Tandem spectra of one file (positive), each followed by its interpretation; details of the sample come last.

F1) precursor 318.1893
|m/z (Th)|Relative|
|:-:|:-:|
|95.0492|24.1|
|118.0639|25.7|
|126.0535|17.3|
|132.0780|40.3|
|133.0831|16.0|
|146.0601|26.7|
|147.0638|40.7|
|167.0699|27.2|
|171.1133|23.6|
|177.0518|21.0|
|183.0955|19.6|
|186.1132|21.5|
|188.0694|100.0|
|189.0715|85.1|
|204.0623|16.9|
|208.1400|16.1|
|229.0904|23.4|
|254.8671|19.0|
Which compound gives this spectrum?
By mass alone: 95.0492 C6H7O+.

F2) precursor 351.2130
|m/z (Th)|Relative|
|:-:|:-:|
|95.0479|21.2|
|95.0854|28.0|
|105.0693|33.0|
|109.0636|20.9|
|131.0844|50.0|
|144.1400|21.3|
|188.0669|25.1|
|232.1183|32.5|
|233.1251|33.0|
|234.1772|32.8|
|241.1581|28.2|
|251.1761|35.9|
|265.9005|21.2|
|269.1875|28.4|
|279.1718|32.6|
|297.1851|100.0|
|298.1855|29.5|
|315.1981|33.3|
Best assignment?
By mass alone: 105.0693 C8H9+, 95.0854 C7H11+.

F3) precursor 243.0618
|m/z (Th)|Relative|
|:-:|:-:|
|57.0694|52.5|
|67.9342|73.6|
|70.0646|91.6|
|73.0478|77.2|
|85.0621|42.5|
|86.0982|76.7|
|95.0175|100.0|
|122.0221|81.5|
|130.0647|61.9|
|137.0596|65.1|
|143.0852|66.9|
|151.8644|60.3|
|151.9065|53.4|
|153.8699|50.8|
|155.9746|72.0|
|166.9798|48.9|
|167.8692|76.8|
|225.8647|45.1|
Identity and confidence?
By mass alone: 143.0852 C11H11+, 137.0596 C8H9O2+, 70.0646 C4H8N+, 57.0694 C4H9+.

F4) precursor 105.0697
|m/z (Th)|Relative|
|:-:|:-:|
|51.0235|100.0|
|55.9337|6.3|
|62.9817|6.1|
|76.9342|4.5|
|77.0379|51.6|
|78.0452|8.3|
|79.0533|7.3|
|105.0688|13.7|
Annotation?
Best ion formula, uncertain: C8H9+. This spectrum alone may not be enough to confirm it.
Annotated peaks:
- 105.0688 C8H9+ (precursor)
- 79.0533 C6H7+ (C2H2 lost)
- 77.0379 C6H5+ (C2H4 lost)
- 51.0235 C4H3+ (C4H6 lost)

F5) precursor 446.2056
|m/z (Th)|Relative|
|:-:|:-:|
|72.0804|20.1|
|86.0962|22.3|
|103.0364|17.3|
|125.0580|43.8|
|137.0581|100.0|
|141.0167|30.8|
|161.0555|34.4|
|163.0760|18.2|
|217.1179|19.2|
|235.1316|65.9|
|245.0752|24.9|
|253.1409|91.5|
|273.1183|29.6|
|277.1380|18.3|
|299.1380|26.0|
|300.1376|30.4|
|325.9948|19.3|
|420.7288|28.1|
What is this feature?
By mass alone: 86.0962 C5H12N+, 72.0804 C4H10N+.

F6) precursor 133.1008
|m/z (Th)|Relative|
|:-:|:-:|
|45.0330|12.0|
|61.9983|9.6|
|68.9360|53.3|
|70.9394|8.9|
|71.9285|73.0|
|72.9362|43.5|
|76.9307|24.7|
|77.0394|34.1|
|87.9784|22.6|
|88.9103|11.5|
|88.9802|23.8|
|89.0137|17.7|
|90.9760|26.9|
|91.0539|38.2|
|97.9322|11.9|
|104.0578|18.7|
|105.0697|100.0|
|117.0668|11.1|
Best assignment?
Best ion formula, uncertain: C10H13+. This spectrum alone may not be enough to confirm it. Much of the strong signal is not assigned to this ion.

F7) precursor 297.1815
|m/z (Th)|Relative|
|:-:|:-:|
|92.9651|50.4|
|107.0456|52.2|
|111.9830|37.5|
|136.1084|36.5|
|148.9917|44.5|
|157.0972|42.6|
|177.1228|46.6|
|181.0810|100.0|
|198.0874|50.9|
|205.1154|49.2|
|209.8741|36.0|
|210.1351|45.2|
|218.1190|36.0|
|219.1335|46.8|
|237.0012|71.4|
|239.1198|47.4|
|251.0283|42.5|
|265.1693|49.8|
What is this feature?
Mass differences fit C6H6 to 219.1335. By mass alone: 157.0972 C7H13N2O2+.

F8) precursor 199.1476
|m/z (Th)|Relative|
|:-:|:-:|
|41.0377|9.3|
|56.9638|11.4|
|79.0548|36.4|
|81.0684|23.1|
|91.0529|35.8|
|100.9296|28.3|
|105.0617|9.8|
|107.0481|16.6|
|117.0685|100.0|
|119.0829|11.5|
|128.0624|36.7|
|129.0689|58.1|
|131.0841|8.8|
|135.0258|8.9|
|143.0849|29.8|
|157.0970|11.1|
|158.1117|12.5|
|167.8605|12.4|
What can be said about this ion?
Best ion formula, uncertain: C15H19+. This spectrum alone may not be enough to confirm it.

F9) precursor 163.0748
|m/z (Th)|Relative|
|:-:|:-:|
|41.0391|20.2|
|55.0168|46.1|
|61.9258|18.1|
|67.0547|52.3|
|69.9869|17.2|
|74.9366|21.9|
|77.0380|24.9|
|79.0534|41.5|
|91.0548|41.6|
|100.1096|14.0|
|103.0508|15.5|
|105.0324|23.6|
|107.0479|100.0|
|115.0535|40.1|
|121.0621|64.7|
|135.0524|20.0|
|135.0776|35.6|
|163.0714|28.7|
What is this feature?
Best ion formula, uncertain: C10H11O2+.

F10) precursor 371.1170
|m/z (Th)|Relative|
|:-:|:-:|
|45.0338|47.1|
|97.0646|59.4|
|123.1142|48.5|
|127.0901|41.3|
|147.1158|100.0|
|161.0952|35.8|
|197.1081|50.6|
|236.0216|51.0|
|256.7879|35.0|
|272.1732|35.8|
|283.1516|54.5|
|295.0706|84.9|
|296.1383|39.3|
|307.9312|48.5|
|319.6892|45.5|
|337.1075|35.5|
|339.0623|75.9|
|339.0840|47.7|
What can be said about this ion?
By mass alone: 97.0646 C6H9O+, 45.0338 C2H5O+.

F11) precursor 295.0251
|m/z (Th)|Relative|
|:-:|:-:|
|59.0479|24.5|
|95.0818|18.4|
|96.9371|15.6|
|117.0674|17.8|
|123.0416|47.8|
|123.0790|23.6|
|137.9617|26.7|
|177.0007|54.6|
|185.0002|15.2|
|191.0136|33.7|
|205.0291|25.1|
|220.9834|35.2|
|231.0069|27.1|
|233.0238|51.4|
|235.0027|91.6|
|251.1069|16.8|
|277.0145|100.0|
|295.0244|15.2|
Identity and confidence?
Ranked ion formulas (unconfirmed): C11H12NaO6S+ 0.21. Mass differences fit H2O to 277.0145, C2H4O2 to 235.0027.

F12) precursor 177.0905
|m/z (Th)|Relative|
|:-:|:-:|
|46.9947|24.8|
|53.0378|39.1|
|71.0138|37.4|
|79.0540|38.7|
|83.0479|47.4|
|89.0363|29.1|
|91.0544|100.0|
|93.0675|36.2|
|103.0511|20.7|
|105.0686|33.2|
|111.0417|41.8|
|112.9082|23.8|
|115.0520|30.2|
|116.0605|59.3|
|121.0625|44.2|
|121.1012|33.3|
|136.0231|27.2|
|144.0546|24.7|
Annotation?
By mass alone: 121.1012 C9H13+, 91.0544 C7H7+, 79.0540 C6H7+.

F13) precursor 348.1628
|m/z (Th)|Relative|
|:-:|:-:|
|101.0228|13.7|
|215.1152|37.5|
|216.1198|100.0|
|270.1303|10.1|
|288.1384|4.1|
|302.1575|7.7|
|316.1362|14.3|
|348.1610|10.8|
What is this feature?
Ranked ion formulas (unconfirmed): C13H27NNaO8+ 0.16. Mass differences fit CH4O to 316.1362, C5H8O4 to 216.1198. By mass alone: 101.0228 C4H5O3+.

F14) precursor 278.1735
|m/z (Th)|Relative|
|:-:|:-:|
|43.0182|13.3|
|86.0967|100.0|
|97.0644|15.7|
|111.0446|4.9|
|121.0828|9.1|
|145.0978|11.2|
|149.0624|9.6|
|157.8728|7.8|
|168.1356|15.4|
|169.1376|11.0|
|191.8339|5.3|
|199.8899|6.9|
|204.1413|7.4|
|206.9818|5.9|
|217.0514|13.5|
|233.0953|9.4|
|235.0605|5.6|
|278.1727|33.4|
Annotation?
By mass alone: 97.0644 C6H9O+, 86.0967 C5H12N+, 43.0182 C2H3O+.

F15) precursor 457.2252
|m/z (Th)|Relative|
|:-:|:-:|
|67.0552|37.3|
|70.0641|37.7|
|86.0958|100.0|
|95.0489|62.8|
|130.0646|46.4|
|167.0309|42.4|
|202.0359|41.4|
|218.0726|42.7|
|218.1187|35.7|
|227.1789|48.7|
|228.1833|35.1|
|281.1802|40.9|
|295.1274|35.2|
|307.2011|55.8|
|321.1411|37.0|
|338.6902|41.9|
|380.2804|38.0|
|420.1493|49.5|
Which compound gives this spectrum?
By mass alone: 130.0646 C9H8N+, 95.0489 C6H7O+.

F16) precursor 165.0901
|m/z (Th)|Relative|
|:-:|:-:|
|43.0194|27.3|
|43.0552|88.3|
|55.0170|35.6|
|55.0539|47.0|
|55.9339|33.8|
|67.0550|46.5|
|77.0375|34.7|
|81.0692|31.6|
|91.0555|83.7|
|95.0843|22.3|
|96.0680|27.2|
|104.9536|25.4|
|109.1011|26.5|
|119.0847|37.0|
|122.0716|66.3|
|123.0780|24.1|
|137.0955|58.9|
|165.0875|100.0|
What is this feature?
Mass differences fit CO to 137.0955, CH2O2 to 119.0847. By mass alone: 137.0955 C9H13O+, 109.1011 C8H13+, 55.0539 C4H7+.

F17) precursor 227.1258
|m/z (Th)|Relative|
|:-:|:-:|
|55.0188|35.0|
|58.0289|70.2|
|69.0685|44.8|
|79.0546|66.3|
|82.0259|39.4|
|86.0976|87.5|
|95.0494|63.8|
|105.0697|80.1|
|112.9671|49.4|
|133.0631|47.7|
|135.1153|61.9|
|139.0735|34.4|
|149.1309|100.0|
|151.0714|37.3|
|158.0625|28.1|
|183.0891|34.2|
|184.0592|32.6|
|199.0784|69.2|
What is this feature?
By mass alone: 105.0697 C8H9+.

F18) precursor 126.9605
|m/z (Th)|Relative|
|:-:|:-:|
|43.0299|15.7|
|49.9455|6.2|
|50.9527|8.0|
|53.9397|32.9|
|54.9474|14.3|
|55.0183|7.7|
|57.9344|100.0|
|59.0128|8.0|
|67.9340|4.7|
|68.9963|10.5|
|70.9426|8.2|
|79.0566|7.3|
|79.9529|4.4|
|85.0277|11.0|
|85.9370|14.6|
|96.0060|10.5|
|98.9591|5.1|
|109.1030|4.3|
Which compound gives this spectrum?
Reads as inorganic or metal-containing ion.

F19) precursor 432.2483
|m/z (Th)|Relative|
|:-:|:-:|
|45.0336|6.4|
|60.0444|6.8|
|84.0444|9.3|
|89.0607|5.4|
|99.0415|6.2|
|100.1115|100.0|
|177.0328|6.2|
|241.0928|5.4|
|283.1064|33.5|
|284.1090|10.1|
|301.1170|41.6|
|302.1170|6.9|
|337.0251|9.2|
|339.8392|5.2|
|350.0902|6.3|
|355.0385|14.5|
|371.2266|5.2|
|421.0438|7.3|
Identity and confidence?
Ranked ion formulas (unconfirmed): C19H40NNaO6P+ 0.08. By mass alone: 100.1115 C6H14N+, 84.0444 C4H6NO+, 60.0444 C2H6NO+, 45.0336 C2H5O+.

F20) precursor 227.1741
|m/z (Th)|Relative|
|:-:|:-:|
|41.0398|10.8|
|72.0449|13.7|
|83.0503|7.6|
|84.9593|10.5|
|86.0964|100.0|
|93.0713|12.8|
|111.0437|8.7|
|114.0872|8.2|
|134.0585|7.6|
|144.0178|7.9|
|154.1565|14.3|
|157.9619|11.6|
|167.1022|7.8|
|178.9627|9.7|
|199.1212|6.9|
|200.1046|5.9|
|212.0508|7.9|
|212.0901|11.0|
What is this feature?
By mass alone: 111.0437 C6H7O2+, 86.0964 C5H12N+.

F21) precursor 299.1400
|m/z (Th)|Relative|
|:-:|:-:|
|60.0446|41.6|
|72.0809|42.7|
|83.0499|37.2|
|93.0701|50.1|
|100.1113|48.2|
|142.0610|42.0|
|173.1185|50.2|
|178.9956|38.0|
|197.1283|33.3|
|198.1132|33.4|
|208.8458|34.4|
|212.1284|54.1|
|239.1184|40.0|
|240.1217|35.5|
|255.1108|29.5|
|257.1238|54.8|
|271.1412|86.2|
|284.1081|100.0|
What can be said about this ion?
Mass differences fit C2H4O2 to 239.1184. By mass alone: 93.0701 C7H9+, 72.0809 C4H10N+, 60.0446 C2H6NO+.

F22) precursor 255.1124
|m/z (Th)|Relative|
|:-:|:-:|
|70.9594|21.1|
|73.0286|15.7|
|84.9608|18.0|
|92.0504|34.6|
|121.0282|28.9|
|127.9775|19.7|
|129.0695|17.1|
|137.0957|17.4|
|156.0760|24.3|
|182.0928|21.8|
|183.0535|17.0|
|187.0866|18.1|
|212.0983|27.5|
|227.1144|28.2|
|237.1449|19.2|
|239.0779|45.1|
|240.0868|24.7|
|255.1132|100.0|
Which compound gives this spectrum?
By mass alone: 137.0957 C9H13O+, 129.0695 C10H9+, 73.0286 C3H5O2+.

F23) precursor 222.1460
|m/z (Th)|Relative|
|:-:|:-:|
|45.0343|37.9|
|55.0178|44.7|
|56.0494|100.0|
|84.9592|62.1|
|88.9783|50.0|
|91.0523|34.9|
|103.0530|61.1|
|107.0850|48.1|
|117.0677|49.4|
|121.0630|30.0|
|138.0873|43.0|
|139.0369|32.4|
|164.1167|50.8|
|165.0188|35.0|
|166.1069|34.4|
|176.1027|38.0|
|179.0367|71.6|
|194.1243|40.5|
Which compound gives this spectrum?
Mass differences fit C2H6O to 176.1027. By mass alone: 166.1069 C6H16NO4+, 56.0494 C3H6N+, 55.0178 C3H3O+.

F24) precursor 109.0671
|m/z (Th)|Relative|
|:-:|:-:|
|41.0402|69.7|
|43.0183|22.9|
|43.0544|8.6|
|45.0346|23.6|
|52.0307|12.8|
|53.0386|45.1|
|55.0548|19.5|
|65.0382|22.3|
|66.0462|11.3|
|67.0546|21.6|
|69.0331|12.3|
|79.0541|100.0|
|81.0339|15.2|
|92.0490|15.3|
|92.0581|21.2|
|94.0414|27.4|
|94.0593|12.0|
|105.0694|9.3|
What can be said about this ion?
By mass alone: 43.0183 C2H3O+.

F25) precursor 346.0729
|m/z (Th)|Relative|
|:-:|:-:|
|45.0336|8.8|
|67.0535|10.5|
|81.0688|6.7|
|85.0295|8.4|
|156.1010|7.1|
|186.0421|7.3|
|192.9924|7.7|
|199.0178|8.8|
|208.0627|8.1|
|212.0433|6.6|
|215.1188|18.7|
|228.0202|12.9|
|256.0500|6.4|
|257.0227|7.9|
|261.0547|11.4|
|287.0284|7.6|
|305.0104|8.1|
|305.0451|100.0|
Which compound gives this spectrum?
By mass alone: 45.0336 C2H5O+.

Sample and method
Species: Homo sapiens
MS platform: 6545 Q-TOF LC/MS
Title: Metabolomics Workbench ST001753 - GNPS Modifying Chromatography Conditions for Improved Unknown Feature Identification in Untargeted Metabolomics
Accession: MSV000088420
